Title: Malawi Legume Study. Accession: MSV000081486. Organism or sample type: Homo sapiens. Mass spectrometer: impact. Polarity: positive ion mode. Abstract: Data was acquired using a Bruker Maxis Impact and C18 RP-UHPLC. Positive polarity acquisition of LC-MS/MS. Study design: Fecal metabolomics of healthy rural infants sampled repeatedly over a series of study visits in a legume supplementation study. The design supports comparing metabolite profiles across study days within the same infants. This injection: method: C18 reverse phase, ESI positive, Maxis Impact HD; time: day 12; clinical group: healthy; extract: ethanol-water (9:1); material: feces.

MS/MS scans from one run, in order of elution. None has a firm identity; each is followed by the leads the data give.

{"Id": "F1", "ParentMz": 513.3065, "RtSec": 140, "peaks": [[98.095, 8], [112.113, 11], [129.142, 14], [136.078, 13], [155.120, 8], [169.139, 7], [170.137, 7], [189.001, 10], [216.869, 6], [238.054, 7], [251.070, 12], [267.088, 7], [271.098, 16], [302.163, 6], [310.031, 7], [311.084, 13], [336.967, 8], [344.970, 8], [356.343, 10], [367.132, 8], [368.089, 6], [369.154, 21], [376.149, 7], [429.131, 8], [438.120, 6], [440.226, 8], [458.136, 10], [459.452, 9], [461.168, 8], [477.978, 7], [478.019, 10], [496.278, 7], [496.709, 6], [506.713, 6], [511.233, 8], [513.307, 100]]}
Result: Tentative composition C28H41N4O5+. Another ion of the same compound would help confirm this.

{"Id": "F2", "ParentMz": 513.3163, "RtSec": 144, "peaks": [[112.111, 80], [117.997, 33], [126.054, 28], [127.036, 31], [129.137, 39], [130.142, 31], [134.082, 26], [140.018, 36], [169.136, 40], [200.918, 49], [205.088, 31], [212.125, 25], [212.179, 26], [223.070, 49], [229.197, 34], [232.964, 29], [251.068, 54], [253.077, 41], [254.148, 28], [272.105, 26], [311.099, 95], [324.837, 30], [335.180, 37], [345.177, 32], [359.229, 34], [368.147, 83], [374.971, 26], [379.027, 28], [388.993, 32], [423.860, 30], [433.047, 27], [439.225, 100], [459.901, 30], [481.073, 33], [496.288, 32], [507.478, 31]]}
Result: Mass differences fit NH3 to 496.288. By mass alone: 129.137 C7H17N2+, 112.111 C7H14N+. No confident formula. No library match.

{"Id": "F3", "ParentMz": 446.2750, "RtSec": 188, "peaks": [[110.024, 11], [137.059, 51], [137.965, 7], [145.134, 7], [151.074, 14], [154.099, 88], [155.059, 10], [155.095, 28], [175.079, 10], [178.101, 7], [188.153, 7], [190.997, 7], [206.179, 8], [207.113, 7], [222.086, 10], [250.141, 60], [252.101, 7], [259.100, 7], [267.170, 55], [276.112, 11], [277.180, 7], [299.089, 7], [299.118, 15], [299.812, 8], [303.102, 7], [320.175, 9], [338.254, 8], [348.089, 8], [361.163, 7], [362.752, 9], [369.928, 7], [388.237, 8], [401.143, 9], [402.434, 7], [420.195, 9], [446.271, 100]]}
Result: By mass alone: 145.134 C7H17N2O+, 110.024 C5H4NO2+. No confident formula. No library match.

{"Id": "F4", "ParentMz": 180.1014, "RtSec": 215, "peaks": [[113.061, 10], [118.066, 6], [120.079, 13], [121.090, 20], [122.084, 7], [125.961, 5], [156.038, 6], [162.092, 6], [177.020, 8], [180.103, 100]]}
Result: Tentative composition C10H14NO2+. Possibly formed in the source.
